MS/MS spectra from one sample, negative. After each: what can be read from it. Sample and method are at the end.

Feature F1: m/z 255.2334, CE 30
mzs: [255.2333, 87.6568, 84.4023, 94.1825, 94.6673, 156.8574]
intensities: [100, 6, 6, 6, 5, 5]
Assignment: The ion is C16H31O2-. This scan alone may not settle the call. The spectrum may be mixed. It comes off at 348 s.

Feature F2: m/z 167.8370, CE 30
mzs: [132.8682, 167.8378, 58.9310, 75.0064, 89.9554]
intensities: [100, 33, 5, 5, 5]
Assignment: Likely inorganic or metal-containing ion. It comes off at 346 s.

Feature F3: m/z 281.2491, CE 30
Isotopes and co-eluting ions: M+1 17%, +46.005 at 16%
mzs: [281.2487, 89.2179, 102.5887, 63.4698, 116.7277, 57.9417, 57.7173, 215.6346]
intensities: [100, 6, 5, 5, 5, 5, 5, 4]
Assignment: Tentative composition C18H33O2-. This scan alone may not settle the call. It comes off at 347 s.

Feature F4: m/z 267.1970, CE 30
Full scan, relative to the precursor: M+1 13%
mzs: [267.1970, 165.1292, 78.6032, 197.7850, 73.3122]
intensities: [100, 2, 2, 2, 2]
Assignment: The ion is C16H27O3-. This scan alone may not settle the call. It comes off at 345 s.

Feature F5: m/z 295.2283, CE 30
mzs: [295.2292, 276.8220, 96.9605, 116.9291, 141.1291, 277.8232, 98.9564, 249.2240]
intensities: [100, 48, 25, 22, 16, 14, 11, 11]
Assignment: Tentative composition C18H31O3-. The spectrum may be mixed. It comes off at 345 s.

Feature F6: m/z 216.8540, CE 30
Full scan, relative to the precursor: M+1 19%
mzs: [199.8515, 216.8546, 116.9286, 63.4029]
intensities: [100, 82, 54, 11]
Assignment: Likely inorganic or metal-containing ion. It comes off at 348 s.

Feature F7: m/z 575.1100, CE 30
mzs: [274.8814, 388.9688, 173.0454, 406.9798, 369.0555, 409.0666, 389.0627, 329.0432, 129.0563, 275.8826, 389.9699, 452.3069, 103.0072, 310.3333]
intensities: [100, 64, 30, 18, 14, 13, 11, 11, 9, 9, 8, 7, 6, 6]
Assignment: Likely inorganic or metal-containing ion. The spectrum may be mixed. It comes off at 347 s.

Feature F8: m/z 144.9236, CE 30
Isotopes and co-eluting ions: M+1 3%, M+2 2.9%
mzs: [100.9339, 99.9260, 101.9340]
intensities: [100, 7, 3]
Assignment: Likely inorganic or metal-containing ion. This scan alone may not settle the call. It comes off at 347 s.

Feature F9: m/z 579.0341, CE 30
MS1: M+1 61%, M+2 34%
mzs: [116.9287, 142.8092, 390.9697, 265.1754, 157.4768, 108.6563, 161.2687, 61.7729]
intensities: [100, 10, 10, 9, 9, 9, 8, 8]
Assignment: Tentative composition C27H16O13P-. Some main peaks are unassigned, so the spectrum may be mixed. It comes off at 349 s.

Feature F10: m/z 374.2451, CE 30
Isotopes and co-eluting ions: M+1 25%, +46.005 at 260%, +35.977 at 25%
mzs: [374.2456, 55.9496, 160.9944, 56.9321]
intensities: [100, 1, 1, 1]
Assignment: Tentative composition C21H32N3O3-. This ion alone may not settle the call. It comes off at 346 s.

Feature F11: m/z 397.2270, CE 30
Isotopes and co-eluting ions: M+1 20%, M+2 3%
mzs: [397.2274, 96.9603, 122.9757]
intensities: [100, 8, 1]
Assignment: [M-H]- of C18H38O7S; a weak lead is 2-[2-(2-dodecoxyethoxy)ethoxy]ethyl hydrogen sulfate, CCCCCCCCCCCCOCCOCCOCCOS(=O)(=O)O or something close to it. Class: Organic sulfuric acids and derivatives. It comes off at 345 s.
Assigned peaks: m/z 96.9603 HO4S-; m/z 122.9757 C2H3O4S-; m/z 397.2274 precursor
Possible structures for C18H38O7S [M-H]- (probability): 2-[2-(2-dodecoxyethoxy)ethoxy]ethyl hydrogen sulfate, CCCCCCCCCCCCOCCOCCOCCOS(=O)(=O)O 54%; other 46%

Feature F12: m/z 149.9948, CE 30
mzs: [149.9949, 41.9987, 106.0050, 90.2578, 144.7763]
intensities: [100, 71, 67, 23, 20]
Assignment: Likely formula C5HN3O3 ([M-H]-, ion C5N3O3-). It comes off at 346 s.

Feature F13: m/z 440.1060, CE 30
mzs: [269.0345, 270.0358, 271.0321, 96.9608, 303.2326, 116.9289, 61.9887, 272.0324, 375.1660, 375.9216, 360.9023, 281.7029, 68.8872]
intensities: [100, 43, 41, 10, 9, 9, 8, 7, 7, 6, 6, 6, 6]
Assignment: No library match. Candidate ion formulas, none certain: C19H23ClN3O5S-, score 0.52. If right, neutral C19H24ClN3O5S, [M-H]-. If C19H23ClN3O5S-: assigned ions: 271.0321 C11H12ClN2O2S-, 269.0345 C11H10ClN2O4-, 96.9608 HO4S-. It comes off at 349 s.

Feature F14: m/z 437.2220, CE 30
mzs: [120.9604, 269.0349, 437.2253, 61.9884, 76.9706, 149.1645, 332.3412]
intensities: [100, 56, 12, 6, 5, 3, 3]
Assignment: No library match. Candidate ion formulas, none certain: C20H37O8S-, score 0.30. The spectrum may be mixed. It comes off at 346 s.

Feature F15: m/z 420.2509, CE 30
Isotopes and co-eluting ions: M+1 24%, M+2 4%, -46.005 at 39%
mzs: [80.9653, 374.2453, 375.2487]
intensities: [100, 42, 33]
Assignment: The ion is C22H34N3O5-. This scan alone may not settle the call. Some main peaks are unassigned, so the spectrum may be mixed. It comes off at 347 s.

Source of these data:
Organism or sample type: Thermus thermophilus
Instrument: Thermo Orbitrap Exploris 120
Sample: treatment: thermophilic isolate inoculated, 55 C for 48 hours; strain: isolate AR1; group: thermophile; material: sterilized milk culture; method: negative ion mode; chromatography: Reversed phase; ACQUITY UPLC HSS T3 (150 x 2.1mm,1.8um)
Project: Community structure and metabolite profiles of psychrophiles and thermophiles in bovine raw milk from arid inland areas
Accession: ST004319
